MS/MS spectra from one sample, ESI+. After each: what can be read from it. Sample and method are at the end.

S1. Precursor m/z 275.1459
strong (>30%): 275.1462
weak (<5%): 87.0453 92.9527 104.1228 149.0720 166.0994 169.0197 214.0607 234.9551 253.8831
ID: The ion is C11H24NaO6+. Another ion of the same compound would help confirm this. Eluted at 99 s.

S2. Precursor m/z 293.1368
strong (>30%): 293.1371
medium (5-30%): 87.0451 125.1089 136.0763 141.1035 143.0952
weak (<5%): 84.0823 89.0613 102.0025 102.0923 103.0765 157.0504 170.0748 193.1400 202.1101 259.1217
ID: Fragments with one fitting formula: 125.1089 C7H13N2+, 89.0613 C4H9O2+, 87.0451 C4H7O2+, 84.0823 C5H10N+. Commonly read as 89.0613 (polyethylene glycol unit), 84.0823 (lysine or pipecolate immonium), though other structures fit. Eluted at 100 s.

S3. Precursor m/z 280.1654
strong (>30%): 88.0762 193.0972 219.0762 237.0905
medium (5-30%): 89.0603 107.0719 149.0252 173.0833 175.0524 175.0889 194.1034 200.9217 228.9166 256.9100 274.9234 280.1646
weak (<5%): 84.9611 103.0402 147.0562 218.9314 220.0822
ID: Ion formula probably C14H22N3O3+. Eluted at 100 s.
Peak assignments: m/z 280.1646 C14H22N3O3+ precursor | m/z 193.0972 C10H13N2O2+ loss of C4H9NO | m/z 149.0252 C8H5O3+ loss of C6H17N3 | m/z 147.0562 C8H7N2O+ loss of C6H15NO2 | m/z 107.0719 C4H11O3+ loss of C10H11N3 | m/z 103.0402 C4H7O3+ loss of C10H15N3 | m/z 88.0762 C4H10NO+ loss of C10H12N2O2

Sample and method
Source: Homo sapiens
MS platform: Q Exactive
Study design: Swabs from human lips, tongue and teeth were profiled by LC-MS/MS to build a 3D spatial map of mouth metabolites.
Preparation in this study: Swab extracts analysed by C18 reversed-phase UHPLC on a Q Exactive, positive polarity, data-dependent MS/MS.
Method: C18 RP-UHPLC, Q Exactive, positive mode
Material: mouth swab
Study: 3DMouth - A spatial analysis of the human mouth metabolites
